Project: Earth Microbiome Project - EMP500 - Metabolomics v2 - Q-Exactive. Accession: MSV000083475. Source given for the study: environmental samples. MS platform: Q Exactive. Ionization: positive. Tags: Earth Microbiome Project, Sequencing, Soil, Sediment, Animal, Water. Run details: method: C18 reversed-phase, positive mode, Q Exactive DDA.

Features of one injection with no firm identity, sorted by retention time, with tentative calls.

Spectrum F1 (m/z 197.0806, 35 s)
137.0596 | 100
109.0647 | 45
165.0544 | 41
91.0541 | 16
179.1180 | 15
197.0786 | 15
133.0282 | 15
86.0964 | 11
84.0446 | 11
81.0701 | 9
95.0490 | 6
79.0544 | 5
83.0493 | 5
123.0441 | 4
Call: Losses from the precursor: CH4O to 165.0544, C2H4O2 to 137.0596. Small ions: 109.0647 C7H9O+, 95.0490 C6H7O+, 91.0541 C7H7+, 83.0493 C5H7O+, 81.0701 C6H9+, 79.0544 C6H7+. Formula: undetermined. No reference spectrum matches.

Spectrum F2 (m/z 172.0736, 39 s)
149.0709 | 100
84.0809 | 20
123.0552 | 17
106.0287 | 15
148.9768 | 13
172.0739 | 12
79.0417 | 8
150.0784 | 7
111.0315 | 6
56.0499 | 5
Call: Small ions: 84.0809 C5H10N+. Formula: undetermined. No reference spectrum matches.

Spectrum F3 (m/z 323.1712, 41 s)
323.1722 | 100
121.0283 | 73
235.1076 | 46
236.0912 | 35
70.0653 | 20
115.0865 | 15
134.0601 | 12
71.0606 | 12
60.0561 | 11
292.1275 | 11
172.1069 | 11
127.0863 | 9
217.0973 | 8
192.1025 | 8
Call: Likely formula C15H22N4O4 ([M+H]+, ion C15H23N4O4+). Confidence 0.84.
Assigned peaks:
- 323.1722 = precursor
- 236.0912 = C12H14NO4+ (C3H9N3 lost)
- 235.1076 = C12H15N2O3+ (C3H8N2O lost)
- 217.0973 = C12H13N2O2+ (C3H10N2O2 lost)
- 192.1025 = C11H14NO2+ (C4H9N3O2 lost)
- 134.0601 = C8H8NO+ (C7H15N3O3 lost)
- 127.0863 = C6H11N2O+ (C9H12N2O3 lost)
- 121.0283 = C7H5O2+
- 115.0865 = C5H11N2O+
- 71.0606 = C3H7N2+
- 70.0653 = C4H8N+

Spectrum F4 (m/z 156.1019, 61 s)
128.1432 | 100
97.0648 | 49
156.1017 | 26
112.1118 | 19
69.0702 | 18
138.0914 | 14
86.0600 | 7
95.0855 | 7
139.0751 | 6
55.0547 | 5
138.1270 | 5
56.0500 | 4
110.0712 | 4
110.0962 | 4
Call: Likely formula C8H13NO2 ([M+H]+, ion C8H14NO2+).

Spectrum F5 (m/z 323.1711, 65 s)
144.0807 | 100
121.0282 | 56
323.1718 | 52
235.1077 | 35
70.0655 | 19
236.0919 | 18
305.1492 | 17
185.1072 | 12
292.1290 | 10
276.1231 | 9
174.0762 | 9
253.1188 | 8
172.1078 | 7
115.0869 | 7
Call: Likely formula C15H22N4O4 ([M+H]+, ion C15H23N4O4+). This scan alone may not settle the call. Confidence 0.77.
Assigned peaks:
- 323.1718 = precursor
- 292.1290 = C14H18N3O4+ (CH5N lost)
- 253.1188 = C12H17N2O4+ (C3H6N2 lost)
- 236.0919 = C12H14NO4+ (C3H9N3 lost)
- 235.1077 = C12H15N2O3+ (C3H8N2O lost)
- 185.1072 = C12H13N2+ (C3H10N2O4 lost)
- 174.0762 = C7H12NO4+ (C8H11N3 lost)
- 172.1078 = C7H14N3O2+ (C8H9NO2 lost)
- 144.0807 = C10H10N+ (C5H13N3O4 lost)
- 121.0282 = C7H5O2+
- 115.0869 = C5H11N2O+
- 70.0655 = C4H8N+

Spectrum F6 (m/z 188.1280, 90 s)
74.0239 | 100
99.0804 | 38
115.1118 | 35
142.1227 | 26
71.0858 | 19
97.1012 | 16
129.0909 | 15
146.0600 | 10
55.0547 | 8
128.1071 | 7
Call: Tentatively 2-amino-4-oxononanoic acid, CCCCCC(=O)CC(N)C(=O)O (C9H17NO3, [M+H]+). Likely class: Carboxylic acids and derivatives. Confidence 0.68.
Possible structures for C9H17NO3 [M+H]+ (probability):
- 2-amino-4-oxononanoic acid, CCCCCC(=O)CC(N)C(=O)O (68%)
- not listed (32%)
Assigned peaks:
- 142.1227 = C8H16NO+ (CH2O2 lost)
- 129.0909 = C7H13O2+ (C2H5NO lost)
- 128.1071 = C7H14NO+ (C2H4O2 lost)
- 115.1118 = C7H15O+ (C2H3NO2 lost)
- 99.0804 = C6H11O+ (C3H7NO2 lost)
- 97.1012 = C7H13+ (C2H5NO3 lost)
- 74.0239 = C2H4NO2+ (C7H14O lost)
- 71.0858 = C5H11+ (C4H7NO3 lost)
- 55.0547 = C4H7+ (C5H11NO3 lost)

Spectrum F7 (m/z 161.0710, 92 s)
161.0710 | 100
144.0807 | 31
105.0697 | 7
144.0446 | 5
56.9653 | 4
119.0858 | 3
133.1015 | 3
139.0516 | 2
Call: Ion formula probably C9H9N2O+.

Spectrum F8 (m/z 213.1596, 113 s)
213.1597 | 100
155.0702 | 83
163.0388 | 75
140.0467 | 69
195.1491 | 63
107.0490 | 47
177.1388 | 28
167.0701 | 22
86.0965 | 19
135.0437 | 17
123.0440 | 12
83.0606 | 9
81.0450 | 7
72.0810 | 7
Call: Likely formula C11H20N2O2 ([M+H]+, ion C11H21N2O2+). Much of the strong signal is not assigned to this ion.

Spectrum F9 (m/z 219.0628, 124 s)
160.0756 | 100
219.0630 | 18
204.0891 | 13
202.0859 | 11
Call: Composition C10H12NaO4+; not identified further. This ion alone may not settle the call. Much of the strong signal is not assigned to this ion.

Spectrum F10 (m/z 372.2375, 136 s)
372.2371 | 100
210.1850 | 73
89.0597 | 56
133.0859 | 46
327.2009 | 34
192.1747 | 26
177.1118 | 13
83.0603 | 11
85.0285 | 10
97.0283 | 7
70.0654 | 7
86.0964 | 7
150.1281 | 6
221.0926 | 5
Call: Losses from the precursor: C6H10O5 to 210.1850, C6H12O6 to 192.1747. Formula candidates: C19H34NO6+ (score 0.56, explains 75%). Assuming C19H34NO6+: main product ions: 210.1850 C13H24NO+, 192.1747 C13H22N+, 177.1118 C8H17O4+, 150.1281 C10H16N+, 133.0859 C6H13O3+, 97.0283 C5H5O2+, 89.0597 C4H9O2+, 86.0964 C5H12N+, 85.0285 C4H5O2+, 70.0654 C4H8N+. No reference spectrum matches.

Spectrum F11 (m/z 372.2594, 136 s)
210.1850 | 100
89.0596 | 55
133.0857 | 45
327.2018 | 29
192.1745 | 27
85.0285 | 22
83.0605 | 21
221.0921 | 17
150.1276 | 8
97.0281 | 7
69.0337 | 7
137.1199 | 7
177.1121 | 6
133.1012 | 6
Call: Composition C16H38NO8+; not identified further. Likely class: Organooxygen compounds. This scan alone may not settle the call. Confidence 0.94.
Assigned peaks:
- 327.2018 = C14H31O8+ (C2H7N lost)
- 210.1850 = C13H24NO+ (C3H14O7 lost)
- 192.1745 = C13H22N+ (C3H16O8 lost)
- 177.1121 = C8H17O4+ (C8H21NO4 lost)
- 150.1276 = C10H16N+
- 133.1012 = C10H13+
- 133.0857 = C6H13O3+
- 97.0281 = C5H5O2+
- 89.0596 = C4H9O2+
- 85.0285 = C4H5O2+
- 69.0337 = C4H5O+

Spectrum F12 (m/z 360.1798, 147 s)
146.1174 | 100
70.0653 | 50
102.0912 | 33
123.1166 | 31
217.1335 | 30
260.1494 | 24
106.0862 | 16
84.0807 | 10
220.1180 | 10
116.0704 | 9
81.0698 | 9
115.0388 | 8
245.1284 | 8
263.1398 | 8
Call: Ion formula probably C20H26NO5+. Confidence 0.79.
Assigned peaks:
- 260.1494 = C12H22NO5+ (C8H4 lost)
- 220.1180 = C9H18NO5+ (C11H8 lost)
- 146.1174 = C7H16NO2+
- 123.1166 = C9H15+
- 116.0704 = C5H10NO2+
- 115.0388 = C5H7O3+
- 106.0862 = C4H12NO2+
- 102.0912 = C5H12NO+
- 84.0807 = C5H10N+
- 81.0698 = C6H9+
- 70.0653 = C4H8N+

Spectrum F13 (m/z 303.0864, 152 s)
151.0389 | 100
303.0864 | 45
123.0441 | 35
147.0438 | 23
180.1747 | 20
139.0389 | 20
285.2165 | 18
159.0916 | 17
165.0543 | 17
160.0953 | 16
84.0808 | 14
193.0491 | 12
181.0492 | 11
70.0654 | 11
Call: Small ions: 139.0389 C7H7O3+, 123.0441 C7H7O2+, 84.0808 C5H10N+, 70.0654 C4H8N+. Formula candidates: C8H21N2O6P2+ (score 0.15, explains 68%). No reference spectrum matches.

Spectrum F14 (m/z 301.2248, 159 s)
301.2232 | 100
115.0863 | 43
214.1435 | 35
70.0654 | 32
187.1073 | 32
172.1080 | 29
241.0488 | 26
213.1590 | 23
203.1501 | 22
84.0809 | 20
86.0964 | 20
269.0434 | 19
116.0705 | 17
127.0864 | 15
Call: Small ions: 172.1080 C7H14N3O2+, 127.0864 C6H11N2O+, 116.0705 C5H10NO2+, 115.0863 C5H11N2O+, 86.0964 C5H12N+, 84.0809 C5H10N+, 70.0654 C4H8N+. Formula: undetermined. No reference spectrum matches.

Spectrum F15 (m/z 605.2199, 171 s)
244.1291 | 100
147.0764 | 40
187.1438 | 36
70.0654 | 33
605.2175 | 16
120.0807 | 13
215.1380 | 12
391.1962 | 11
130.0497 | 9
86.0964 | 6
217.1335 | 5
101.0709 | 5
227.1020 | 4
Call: Small ions: 147.0764 C5H11N2O3+, 130.0497 C5H8NO3+, 120.0807 C8H10N+, 86.0964 C5H12N+, 70.0654 C4H8N+. Formula candidates: C26H33N6O11+ (score 0.11, explains 95%). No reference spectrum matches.

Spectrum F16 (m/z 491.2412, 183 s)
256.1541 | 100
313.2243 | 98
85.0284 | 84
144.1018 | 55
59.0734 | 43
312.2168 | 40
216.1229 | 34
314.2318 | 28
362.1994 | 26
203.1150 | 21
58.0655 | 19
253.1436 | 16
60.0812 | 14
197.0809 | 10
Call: Ion formula probably C22H39N2O8S+. Confidence 0.67.
Assigned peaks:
- 362.1994 = C17H32NO5S+ (C5H7NO3 lost)
- 314.2318 = C17H32NO4+ (C5H7NO4S lost)
- 312.2168 = C17H30NO4+ (C5H9NO4S lost)
- 256.1541 = C13H22NO4+
- 253.1436 = C14H21O4+
- 216.1229 = C10H18NO4+
- 197.0809 = C10H13O4+
- 144.1018 = C7H14NO2+
- 85.0284 = C4H5O2+
- 60.0812 = C3H10N+
- 58.0655 = C3H8N+

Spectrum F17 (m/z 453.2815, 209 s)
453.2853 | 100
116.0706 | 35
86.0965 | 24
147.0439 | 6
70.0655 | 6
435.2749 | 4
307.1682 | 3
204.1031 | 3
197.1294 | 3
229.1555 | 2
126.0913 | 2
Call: Small ions: 126.0913 C7H12NO+, 116.0706 C5H10NO2+, 86.0965 C5H12N+, 70.0655 C4H8N+. Formula: undetermined. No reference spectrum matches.

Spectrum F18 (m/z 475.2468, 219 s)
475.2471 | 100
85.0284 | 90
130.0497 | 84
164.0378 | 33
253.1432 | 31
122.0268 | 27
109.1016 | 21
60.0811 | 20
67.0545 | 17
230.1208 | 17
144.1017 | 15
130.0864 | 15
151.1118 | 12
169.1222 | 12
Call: Likely formula C22H38N2O7S ([M+H]+, ion C22H39N2O7S+). Confidence 0.79.
Possible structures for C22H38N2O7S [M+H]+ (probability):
- CCCCCC=CC(CC(=O)OC(CC(=O)[O-])C[N+](C)(C)C)SCC(NC(C)=O)C(=O)O (in silico) (11%)
- CCCCCC=CC(CC(=O)OC(CCC(=O)[O-])[N+](C)(C)C)SCC(NC(C)=O)C(=O)O (in silico) (5%)
- not listed (84%)
Assigned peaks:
- 475.2471 = precursor
- 253.1432 = C14H21O4+
- 230.1208 = C11H20NO2S+
- 169.1222 = C10H17O2+
- 164.0378 = C5H10NO3S+
- 151.1118 = C10H15O+
- 144.1017 = C7H14NO2+
- 130.0864 = C6H12NO2+
- 130.0497 = C5H8NO3+
- 122.0268 = C3H8NO2S+
- 109.1016 = C8H13+
- 85.0284 = C4H5O2+
- 67.0545 = C5H7+
- 60.0811 = C3H10N+

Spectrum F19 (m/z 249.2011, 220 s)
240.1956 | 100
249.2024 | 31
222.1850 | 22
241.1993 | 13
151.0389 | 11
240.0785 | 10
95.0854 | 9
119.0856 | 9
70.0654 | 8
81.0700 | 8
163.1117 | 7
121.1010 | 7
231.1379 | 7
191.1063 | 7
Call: Formula: undetermined. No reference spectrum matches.

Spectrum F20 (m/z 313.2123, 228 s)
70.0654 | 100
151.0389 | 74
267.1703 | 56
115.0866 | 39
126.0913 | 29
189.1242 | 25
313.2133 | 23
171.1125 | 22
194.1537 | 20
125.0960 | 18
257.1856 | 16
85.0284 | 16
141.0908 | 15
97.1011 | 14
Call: Likely formula C16H28N2O4 ([M+H]+, ion C16H29N2O4+). Confidence 0.83.
Possible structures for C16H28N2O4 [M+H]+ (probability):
- CCCCCC=CC(=O)NCCCC(NC(=O)CC)C(=O)O (in silico) (19%)
- CCCCCC=CC(=O)NC(CCCNC(=O)CC)C(=O)O (in silico) (3%)
- not listed (78%)
Assigned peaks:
- 313.2133 = precursor
- 267.1703 = C14H23N2O3+ (C2H6O lost)
- 257.1856 = C13H25N2O3+ (C3H4O lost)
- 194.1537 = C12H20NO+ (C4H9NO3 lost)
- 189.1242 = C8H17N2O3+ (C8H12O lost)
- 171.1125 = C8H15N2O2+ (C8H14O2 lost)
- 151.0389 = C8H7O3+ (C8H22N2O lost)
- 141.0908 = C8H13O2+ (C8H16N2O2 lost)
- 126.0913 = C7H12NO+ (C9H17NO3 lost)
- 125.0960 = C8H13O+ (C8H16N2O3 lost)
- 115.0866 = C5H11N2O+ (C11H18O3 lost)
- 97.1011 = C7H13+
- 85.0284 = C4H5O2+
- 70.0654 = C4H8N+

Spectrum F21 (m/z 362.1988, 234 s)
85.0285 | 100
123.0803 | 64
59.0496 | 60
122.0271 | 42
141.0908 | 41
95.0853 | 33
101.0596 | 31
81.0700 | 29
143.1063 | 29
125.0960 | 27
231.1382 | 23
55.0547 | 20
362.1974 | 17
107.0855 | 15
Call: Formula candidates: C17H32NO5S+ (score 0.88, explains 100%). If right, neutral C17H31NO5S, [M+H]+. Assuming C17H32NO5S+: main product ions: 231.1382 C15H19O2+, 143.1063 C8H15O2+, 141.0908 C8H13O2+, 125.0960 C8H13O+, 123.0803 C8H11O+, 122.0271 C3H8NO2S+, 107.0855 C8H11+, 101.0596 C5H9O2+, 95.0853 C7H11+, 85.0285 C4H5O2+, 81.0700 C6H9+, 59.0496 C3H7O+, 55.0547 C4H7+. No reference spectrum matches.

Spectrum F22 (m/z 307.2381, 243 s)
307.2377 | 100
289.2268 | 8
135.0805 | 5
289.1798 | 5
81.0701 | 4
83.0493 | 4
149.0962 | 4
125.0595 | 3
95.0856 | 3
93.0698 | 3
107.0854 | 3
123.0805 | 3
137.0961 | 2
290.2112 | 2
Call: Ion formula probably C18H31N2O2+. Confidence 0.85.
Assigned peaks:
- 307.2377 = precursor
- 290.2112 = C18H28NO2+ (NH3 lost)
- 289.2268 = C18H29N2O+ (H2O lost)
- 149.0962 = C10H13O+ (C8H18N2O lost)
- 137.0961 = C9H13O+ (C9H18N2O lost)
- 135.0805 = C9H11O+ (C9H20N2O lost)
- 125.0595 = C7H9O2+ (C11H22N2 lost)
- 123.0805 = C8H11O+ (C10H20N2O lost)
- 107.0854 = C8H11+
- 95.0856 = C7H11+
- 93.0698 = C7H9+
- 83.0493 = C5H7O+
- 81.0701 = C6H9+

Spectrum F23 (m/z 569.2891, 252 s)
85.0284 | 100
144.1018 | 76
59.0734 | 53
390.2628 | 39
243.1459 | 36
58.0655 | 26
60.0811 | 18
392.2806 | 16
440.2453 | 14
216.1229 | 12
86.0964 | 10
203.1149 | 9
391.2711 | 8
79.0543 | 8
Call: Losses from the precursor: C5H7NO3 to 440.2453. Small ions: 144.1018 C7H14NO2+, 86.0964 C5H12N+, 85.0284 C4H5O2+, 79.0543 C6H7+, 60.0811 C3H10N+, 58.0655 C3H8N+. Formula candidates: C28H45N2O8S+ (score 0.34, explains 94%). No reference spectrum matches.

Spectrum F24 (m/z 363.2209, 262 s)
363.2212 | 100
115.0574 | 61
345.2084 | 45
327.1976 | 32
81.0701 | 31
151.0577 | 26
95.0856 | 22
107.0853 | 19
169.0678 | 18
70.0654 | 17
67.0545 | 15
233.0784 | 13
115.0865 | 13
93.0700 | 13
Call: Small ions: 115.0865 C5H11N2O+, 107.0853 C8H11+, 95.0856 C7H11+, 93.0700 C7H9+, 81.0701 C6H9+, 70.0654 C4H8N+, 67.0545 C5H7+. Formula: undetermined. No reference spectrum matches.

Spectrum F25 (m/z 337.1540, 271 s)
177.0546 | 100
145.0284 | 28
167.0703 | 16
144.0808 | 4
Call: [M+H]+ of C20H20N2O3, probably COc1cc(C=CC(=O)NCCc2c[nH]c3ccccc23)ccc1O. Confidence 0.74.
Possible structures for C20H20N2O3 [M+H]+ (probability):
- COc1cc(C=CC(=O)NCCc2c[nH]c3ccccc23)ccc1O (74%)
- not listed (26%)
Assigned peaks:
- 177.0546 = C10H9O3+ feruloyl acylium
- 167.0703 = C9H11O3+ (C11H10N2 lost)
- 145.0284 = C9H5O2+ (C11H16N2O lost)
- 144.0808 = C10H10N+ (piece *CCc1c[nH]c2ccccc12)

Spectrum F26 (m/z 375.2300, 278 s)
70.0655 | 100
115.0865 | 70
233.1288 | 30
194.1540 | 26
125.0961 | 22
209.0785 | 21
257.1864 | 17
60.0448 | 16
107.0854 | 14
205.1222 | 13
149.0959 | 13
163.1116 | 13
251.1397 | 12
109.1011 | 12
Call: Small ions: 163.1116 C11H15O+, 149.0959 C10H13O+, 125.0961 C8H13O+, 115.0865 C5H11N2O+, 109.1011 C8H13+, 107.0854 C8H11+, 70.0655 C4H8N+, 60.0448 C2H6NO+. Formula: undetermined. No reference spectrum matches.

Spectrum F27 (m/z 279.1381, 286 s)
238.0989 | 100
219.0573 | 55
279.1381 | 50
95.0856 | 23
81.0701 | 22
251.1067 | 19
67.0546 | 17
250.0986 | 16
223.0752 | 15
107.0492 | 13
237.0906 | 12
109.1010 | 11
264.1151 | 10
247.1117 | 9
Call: Ion formula probably C19H19O2+. Confidence 0.55.
Assigned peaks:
- 279.1381 = precursor
- 264.1151 = C18H16O2+•
- 251.1067 = C17H15O2+ (C2H4 lost)
- 250.0986 = C17H14O2+•
- 247.1117 = C18H15O+ (CH4O lost)
- 238.0989 = C16H14O2+•
- 237.0906 = C16H13O2+ (C3H6 lost)
- 223.0752 = C15H11O2+ (C4H8 lost)
- 109.1010 = C8H13+ (C11H6O2 lost)
- 107.0492 = C7H7O+ (C12H12O lost)
- 95.0856 = C7H11+ (C12H8O2 lost)
- 81.0701 = C6H9+ (C13H10O2 lost)
- 67.0546 = C5H7+

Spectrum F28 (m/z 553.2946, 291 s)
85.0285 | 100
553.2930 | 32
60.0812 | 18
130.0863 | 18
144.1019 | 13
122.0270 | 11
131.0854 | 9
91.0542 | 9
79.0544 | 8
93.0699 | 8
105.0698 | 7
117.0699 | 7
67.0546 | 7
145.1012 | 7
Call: Ion formula probably C28H45N2O7S+. This ion alone may not settle the call. Confidence 0.63.
Assigned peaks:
- 553.2930 = precursor
- 145.1012 = C11H13+
- 144.1019 = C7H14NO2+
- 131.0854 = C10H11+
- 130.0863 = C6H12NO2+
- 122.0270 = C3H8NO2S+
- 117.0699 = C9H9+
- 105.0698 = C8H9+
- 93.0699 = C7H9+
- 91.0542 = C7H7+
- 85.0285 = C4H5O2+
- 79.0544 = C6H7+
- 67.0546 = C5H7+
- 60.0812 = C3H10N+

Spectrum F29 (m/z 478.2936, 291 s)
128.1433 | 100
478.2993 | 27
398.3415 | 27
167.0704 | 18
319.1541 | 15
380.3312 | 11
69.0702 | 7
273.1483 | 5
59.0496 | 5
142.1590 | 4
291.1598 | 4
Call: Small ions: 167.0704 C9H11O3+, 128.1433 C8H18N+, 69.0702 C5H9+, 59.0496 C3H7O+. Formula candidates: C23H45NO7P+ (score 0.16, explains 84%). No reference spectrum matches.
